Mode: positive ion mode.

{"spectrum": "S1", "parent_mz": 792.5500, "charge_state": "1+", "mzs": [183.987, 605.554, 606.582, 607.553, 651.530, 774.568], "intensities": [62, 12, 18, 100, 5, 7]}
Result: Tentative composition C45H79NO8P+. This scan alone may not settle the call. Eluted at 34.5 min.

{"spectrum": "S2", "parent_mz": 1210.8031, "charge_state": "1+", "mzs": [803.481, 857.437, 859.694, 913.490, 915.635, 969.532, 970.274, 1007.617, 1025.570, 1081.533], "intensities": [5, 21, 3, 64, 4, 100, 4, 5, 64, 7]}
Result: Tentative composition C61H109N11NaO12+. This scan alone may not settle the call. Eluted at 34.7 min.
Possible structures for C61H109N11O12 [M+Na]+ (probability): Cyclosporin B, CC=CCC(C)C(O)C1C(=O)NC(C)C(=O)N(C)CC(=O)N(C)C(CC(C)C)C(=O)NC(C(C)C)C(=O)N(C)C(CC(C)C)C(=O)NC(C)C(=O)NC(C)C(=O)N(C)C(CC(C)C)C(=O)N(C)C(CC(C)C)C(=O)N(C)C(C(C)C)C(=O)N1C, p=0.04; Cyclosporin E, CC=CCC(C)C(O)C1C(=O)NC(CC)C(=O)N(C)CC(=O)N(C)C(CC(C)C)C(=O)NC(C(C)C)C(=O)N(C)C(CC(C)C)C(=O)NC(C)C(=O)NC(C)C(=O)N(C)C(CC(C)C)C(=O)N(C)C(CC(C)C)C(=O)NC(C(C)C)C(=O)N1C, p=0.04; cyclosporin A metabolite M21, CC=CCC(C)C(O)C1C(=O)NC(CC)C(=O)N(C)CC(=O)NC(CC(C)C)C(=O)NC(C(C)C)C(=O)N(C)C(CC(C)C)C(=O)NC(C)C(=O)NC(C)C(=O)N(C)C(CC(C)C)C(=O)N(C)C(CC(C)C)C(=O)N(C)C(C(C)C)C(=O)N1C, p=0.03; something else, p=0.89

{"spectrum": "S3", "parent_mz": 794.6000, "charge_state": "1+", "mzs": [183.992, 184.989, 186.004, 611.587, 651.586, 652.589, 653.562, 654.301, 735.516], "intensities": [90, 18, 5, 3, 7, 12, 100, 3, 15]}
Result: Tentative composition C46H85NO7P+. This scan alone may not settle the call. Eluted at 40.4 min.

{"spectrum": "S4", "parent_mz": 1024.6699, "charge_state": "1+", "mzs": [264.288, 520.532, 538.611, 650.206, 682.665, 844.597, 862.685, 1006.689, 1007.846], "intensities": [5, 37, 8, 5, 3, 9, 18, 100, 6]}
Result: Tentative composition C52H98NO18+. This scan alone may not settle the call. Much of the strong signal is not assigned to this ion. Eluted at 35.1 min.

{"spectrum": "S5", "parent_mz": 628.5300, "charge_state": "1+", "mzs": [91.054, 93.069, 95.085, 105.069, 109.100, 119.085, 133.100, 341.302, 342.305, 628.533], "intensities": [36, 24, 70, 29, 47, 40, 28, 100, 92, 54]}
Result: Tentative composition C41H71O4+. Eluted at 35.7 min.

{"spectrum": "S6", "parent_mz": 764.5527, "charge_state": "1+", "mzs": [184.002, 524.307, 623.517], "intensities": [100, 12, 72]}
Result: A weak lead: PC 36:4, C44H80NO8P, [M+H-H2O]+. This scan alone may not settle the call. Eluted at 37.6 min.

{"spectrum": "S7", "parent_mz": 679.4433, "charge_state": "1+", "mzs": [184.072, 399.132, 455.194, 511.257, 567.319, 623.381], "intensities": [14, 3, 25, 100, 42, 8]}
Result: Ion C42H64O5P+, likely [M+H]+ of C42H63O5P; structure open. Class: Organic phosphoric acids and derivatives. Eluted at 37.2 min.

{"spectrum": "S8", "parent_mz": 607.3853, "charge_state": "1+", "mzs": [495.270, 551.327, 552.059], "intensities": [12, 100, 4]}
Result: Tentative composition C38H56O4P+. This scan alone may not settle the call. Eluted at 39.0 min.

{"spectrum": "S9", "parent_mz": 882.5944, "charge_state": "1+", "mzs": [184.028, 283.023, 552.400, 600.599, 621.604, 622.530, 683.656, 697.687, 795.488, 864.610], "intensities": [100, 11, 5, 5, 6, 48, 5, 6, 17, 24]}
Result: Ion C52H85NO8P+, likely [M+H]+ of C52H84NO8P; structure open. Class: Glycerophospholipids. Eluted at 35.9 min.

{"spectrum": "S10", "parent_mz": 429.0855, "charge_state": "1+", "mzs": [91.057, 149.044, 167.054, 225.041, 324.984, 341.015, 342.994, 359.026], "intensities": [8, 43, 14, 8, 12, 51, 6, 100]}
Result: Reads as siloxane background ion. Eluted at 35.0 min.

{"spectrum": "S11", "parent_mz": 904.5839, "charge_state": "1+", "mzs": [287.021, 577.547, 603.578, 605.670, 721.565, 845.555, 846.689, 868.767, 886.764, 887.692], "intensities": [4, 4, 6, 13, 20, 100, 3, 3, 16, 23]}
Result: Tentative composition C47H87NO13P+. This scan alone may not settle the call. Eluted at 35.0 min.

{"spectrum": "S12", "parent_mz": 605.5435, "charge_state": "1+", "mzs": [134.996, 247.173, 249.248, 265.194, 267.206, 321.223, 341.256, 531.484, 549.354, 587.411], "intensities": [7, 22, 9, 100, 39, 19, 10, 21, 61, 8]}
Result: The ion is C39H73O4+. This scan alone may not settle the call. Eluted at 37.9 min.

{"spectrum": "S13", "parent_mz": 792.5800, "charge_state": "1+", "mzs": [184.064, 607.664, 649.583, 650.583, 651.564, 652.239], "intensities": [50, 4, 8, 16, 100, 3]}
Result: Mass differences fit C2H8NO4P to 651.564. Tentative composition C46H83NO7P+. This scan alone may not settle the call. Eluted at 38.9 min.

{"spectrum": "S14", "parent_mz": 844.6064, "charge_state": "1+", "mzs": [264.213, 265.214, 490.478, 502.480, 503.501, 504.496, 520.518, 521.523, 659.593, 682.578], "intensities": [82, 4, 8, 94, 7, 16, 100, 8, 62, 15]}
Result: Likely the lipid Hex2Cer 34:1;O2 (C46H87NO13, [M+H-H2O]+). This scan alone may not settle the call. Eluted at 36.6 min.

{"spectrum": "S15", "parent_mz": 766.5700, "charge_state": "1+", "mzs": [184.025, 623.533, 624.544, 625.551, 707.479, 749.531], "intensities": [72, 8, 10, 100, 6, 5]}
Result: Mass differences fit C2H8NO4P to 625.551. Tentative composition C44H81NO7P+. This scan alone may not settle the call. Eluted at 37.1 min.

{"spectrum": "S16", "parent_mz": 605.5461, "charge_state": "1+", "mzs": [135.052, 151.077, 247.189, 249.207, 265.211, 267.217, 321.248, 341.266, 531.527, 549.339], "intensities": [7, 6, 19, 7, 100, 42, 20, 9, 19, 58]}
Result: Tentative composition C39H73O4+. This scan alone may not settle the call. Eluted at 35.3 min.

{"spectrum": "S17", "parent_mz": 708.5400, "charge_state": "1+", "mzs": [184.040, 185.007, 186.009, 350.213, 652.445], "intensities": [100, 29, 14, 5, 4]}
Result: Formula candidates: C38H80NO6P2+ (score 0.29, explains 88%). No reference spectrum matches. Eluted at 36.8 min.

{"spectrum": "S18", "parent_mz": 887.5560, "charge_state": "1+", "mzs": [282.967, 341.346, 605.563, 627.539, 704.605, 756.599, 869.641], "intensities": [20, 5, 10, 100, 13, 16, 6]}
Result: Tentative composition C47H84O13P+. This scan alone may not settle the call. Eluted at 36.7 min.

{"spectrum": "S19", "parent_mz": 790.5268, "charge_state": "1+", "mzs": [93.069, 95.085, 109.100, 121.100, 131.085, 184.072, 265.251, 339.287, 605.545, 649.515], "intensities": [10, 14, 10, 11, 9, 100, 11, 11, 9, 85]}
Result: Fragments with one fitting formula: 121.100 C9H13+, 95.085 C7H11+, 93.069 C7H9+. Formula: undetermined. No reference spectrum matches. Eluted at 38.6 min.

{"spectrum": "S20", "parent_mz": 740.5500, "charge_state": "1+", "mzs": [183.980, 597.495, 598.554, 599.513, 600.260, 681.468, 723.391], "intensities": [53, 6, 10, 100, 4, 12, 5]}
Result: Tentative composition C42H79NO7P+. Class: Glycerophospholipids. Eluted at 36.5 min.

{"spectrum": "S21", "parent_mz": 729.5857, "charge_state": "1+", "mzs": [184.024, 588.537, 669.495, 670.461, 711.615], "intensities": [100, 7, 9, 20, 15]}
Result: Likely the lipid SM 36:2;O2 (C41H81N2O6P, [M+H]+). This scan alone may not settle the call. Eluted at 37.9 min.

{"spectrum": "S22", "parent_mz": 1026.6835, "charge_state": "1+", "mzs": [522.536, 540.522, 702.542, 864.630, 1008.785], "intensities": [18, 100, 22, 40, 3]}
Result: Tentative composition C52H100NO18+. This scan alone may not settle the call. Much of the strong signal is not assigned to this ion. Eluted at 37.3 min.

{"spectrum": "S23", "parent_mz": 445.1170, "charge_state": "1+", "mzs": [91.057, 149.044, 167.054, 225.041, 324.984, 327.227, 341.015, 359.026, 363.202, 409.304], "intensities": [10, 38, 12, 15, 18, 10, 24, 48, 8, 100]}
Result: Reads as siloxane background ion. Eluted at 35.0 min.

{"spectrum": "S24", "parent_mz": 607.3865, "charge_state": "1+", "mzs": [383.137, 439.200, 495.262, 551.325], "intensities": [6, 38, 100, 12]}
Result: Mass differences fit C4H8 to 551.325. Ion C38H56O4P+, likely [M+H]+ of C38H55O4P; structure open. Class: Organic phosphoric acids and derivatives. Eluted at 40.0 min.
Possible structures for C38H55O4P [M+H]+ (probability): CC(C)(C)c1ccc(OP(=O)(Oc2ccc(C(C)(C)C)cc2C(C)(C)C)Oc2ccc(C(C)(C)C)cc2C(C)(C)C)cc1 (in silico), p=0.16; (2-tert-butylphenyl) bis(2,4-ditert-butylphenyl) phosphate, CC(C)(C)c1ccc(OP(=O)(Oc2ccccc2C(C)(C)C)Oc2ccc(C(C)(C)C)cc2C(C)(C)C)c(C(C)(C)C)c1, p=0.04; something else, p=0.80

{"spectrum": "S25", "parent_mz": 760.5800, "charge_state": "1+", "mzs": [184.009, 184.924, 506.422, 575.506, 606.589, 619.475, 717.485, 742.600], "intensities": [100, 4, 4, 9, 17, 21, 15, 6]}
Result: Tentative composition C42H83NO8P+. This scan alone may not settle the call. Eluted at 36.7 min.

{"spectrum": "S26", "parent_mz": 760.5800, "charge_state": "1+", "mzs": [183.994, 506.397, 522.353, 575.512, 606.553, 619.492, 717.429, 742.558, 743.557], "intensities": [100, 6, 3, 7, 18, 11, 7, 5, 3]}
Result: A weak lead: PC 34:1, C42H82NO8P, [M+H]+. This scan alone may not settle the call. Eluted at 35.5 min.

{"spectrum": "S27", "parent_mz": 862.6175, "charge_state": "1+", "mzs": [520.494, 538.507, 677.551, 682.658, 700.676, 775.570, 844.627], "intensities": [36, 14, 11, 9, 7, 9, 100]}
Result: Tentative composition C46H88NO13+. This scan alone may not settle the call. Much of the strong signal is not assigned to this ion. Eluted at 36.2 min.

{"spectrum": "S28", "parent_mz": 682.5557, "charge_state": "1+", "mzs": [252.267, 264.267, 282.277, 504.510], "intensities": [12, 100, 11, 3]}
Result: Likely the lipid HexCer 34:1;O2 (C40H77NO8, [M+H-H2O]+). Eluted at 38.6 min.

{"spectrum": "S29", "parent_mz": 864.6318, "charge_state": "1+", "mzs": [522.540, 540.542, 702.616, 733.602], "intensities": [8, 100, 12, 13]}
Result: Ion C46H90NO13+, likely [M+H]+ of C46H89NO13; structure open. Class: Sphingolipids. This scan alone may not settle the call. Eluted at 38.6 min.

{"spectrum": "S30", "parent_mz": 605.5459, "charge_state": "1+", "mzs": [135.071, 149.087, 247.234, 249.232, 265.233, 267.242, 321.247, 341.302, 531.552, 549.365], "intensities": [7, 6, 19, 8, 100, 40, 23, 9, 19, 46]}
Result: Tentative composition C39H73O4+. Eluted at 36.4 min.

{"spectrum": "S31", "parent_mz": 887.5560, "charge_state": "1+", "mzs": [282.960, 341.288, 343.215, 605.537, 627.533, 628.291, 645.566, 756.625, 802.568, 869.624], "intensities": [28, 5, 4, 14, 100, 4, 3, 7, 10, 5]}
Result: The ion is C45H85NaO13P+. This scan alone may not settle the call. Eluted at 35.5 min.

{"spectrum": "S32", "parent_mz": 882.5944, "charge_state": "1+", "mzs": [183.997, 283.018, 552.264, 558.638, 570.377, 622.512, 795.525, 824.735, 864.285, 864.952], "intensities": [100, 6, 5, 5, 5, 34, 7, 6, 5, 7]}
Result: Tentative composition C52H85NO8P+. This scan alone may not settle the call. Much of the strong signal is not assigned to this ion. Eluted at 34.8 min.

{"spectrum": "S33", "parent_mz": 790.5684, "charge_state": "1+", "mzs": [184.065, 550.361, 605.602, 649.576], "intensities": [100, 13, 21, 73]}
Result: Tentative composition C46H81NO7P+. This scan alone may not settle the call. Eluted at 39.7 min.

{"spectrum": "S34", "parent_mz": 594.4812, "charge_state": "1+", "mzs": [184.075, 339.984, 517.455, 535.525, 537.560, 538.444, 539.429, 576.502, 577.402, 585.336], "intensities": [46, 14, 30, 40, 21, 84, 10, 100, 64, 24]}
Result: Tentative composition C32H69NO6P+. Eluted at 36.4 min.

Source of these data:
Organism or sample type: Homo sapiens
Acquired on: LTQ Orbitrap Velos
Study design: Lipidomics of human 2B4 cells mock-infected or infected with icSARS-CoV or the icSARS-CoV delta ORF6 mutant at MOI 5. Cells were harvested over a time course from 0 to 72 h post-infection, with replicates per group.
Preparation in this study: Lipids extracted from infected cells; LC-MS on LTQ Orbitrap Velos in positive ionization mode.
Strain: 2B4
Method: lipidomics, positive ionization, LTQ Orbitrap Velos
Treatment: icSARS-CoV delta ORF6 mutant infection
Dose: MOI 5
Material: cells
Time: 24 h post-infection
Dataset: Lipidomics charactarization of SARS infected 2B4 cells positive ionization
Keywords: proteomics
